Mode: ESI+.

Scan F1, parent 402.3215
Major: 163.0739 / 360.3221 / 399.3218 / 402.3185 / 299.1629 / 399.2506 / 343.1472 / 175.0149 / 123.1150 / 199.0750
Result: Not annotated. tR 3.9 min.

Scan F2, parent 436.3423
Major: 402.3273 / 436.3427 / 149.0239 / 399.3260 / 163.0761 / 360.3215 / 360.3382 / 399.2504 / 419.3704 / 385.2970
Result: Ion formula probably C26H46NO4+. A better scan would help confirm this. tR 3.9 min.

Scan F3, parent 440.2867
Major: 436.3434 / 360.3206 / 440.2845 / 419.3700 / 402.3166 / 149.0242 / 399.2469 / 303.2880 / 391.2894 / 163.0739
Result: Neutral losses: HPO3 to 360.3206. tR 3.9 min.

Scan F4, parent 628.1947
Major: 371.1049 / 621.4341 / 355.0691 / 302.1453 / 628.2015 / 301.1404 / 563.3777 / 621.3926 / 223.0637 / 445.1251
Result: Reads as siloxane background ion. A better scan would help confirm this. tR 3.9 min.

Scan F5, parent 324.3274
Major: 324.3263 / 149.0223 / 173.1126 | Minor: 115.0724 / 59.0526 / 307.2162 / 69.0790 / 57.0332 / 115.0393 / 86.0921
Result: By mass alone: 115.0393 C5H7O3+, 57.0332 C3H5O+. tR 4.0 min.

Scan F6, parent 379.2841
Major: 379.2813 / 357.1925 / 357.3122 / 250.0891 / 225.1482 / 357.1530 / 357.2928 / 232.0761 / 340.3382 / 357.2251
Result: Ion formula C21H40NaO4+; adduct and structure open. This ion alone may not settle the call. tR 4.1 min.

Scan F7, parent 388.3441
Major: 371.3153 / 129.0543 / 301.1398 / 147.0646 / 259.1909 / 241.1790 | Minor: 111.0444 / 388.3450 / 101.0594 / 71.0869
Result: Likely Di(2-ethylhexyl) adipate, CCCCC(CC)COC(=O)CCCCC(=O)OCC(CC)CCCC (C22H42O4, [M+NH4]+). tR 4.2 min.
Peaks:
  101.0594 C5H9O2+
  111.0444 C6H7O2+
  129.0543 C6H9O3+
  147.0646 C6H11O4+
  259.1909 C14H27O4+ (piece *OC(=O)CCCCC(=O)OCC(CC)CCCC)
  371.3153 C22H43O4+ (NH3 lost)
  388.3450 C22H46NO4+ (precursor)
Ranked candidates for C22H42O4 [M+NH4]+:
  Di(2-ethylhexyl) adipate, CCCCC(CC)COC(=O)CCCCC(=O)OCC(CC)CCCC: 0.84
  Dioctyl adipate, CCCCCCCCOC(=O)CCCCC(=O)OCCCCCCCC: 0.07
  not listed: 0.09

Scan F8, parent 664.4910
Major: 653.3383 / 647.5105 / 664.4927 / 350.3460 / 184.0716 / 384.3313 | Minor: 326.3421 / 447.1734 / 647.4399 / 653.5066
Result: Ion formula probably C35H71NO8P+. Much of the strong signal is not assigned to this ion. tR 4.3 min.

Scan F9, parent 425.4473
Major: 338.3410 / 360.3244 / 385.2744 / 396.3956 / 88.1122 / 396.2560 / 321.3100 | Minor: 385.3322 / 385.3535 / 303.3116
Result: Ion formula probably C27H57N2O+. Much of the strong signal is not assigned to this ion. tR 4.5 min.

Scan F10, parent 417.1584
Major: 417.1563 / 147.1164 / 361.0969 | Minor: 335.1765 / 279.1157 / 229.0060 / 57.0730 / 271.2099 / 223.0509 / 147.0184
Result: Likely CC(C)(C)c1ccc(OP2OCC3(COP(O)OC3)CO2)c(C(C)(C)C)c1 (C19H30O6P2, [M+H]+). tR 4.5 min.
Peaks:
  147.1164 C11H15+
  223.0509 C11H12O3P+
  279.1157 C15H20O3P+
  335.1765 C19H28O3P+ (H3O3P lost)
  361.0969 C15H23O6P2+ (C4H8 lost)
  417.1563 C19H31O6P2+ (precursor)
Ranked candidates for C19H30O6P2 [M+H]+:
  CC(C)(C)c1ccc(OP2OCC3(COP(O)OC3)CO2)c(C(C)(C)C)c1: 0.76
  not listed: 0.24

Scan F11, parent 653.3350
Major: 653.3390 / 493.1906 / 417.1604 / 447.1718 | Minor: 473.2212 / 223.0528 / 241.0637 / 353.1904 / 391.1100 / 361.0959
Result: Tentative formulas, best first: C28H54NaO15+ (93% of fragment height). tR 4.5 min.

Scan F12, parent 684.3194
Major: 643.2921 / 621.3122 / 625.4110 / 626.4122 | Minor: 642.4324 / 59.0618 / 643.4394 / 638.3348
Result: Ion formula probably C35H53NNaO7P2+. This ion alone may not settle the call. tR 4.6 min.
Peaks:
  621.3122 C33H51O7P2+ (C2H2NNa lost)

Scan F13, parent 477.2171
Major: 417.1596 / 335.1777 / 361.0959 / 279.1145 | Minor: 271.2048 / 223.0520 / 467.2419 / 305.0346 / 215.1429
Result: Tentative formulas, best first: C22H39O7P2+ (88% of fragment height). tR 4.6 min.

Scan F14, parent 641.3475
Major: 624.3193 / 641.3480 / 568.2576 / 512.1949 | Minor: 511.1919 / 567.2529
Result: Tentative formulas, best first: C28H53N2O14+ (82% of fragment height). Neutral losses: NH3 to 624.3193. tR 4.7 min.

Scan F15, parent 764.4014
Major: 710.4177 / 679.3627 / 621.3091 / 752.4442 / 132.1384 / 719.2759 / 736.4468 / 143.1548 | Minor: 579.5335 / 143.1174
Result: By mass alone: 143.1548 C8H19N2+, 132.1384 C7H18NO+. tR 4.7 min.

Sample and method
Organism: Mus musculus
Time: 1 year old
Material: retinal tissue
Genotype: Abca1/Abcg1 double knockout, cone specific
Project: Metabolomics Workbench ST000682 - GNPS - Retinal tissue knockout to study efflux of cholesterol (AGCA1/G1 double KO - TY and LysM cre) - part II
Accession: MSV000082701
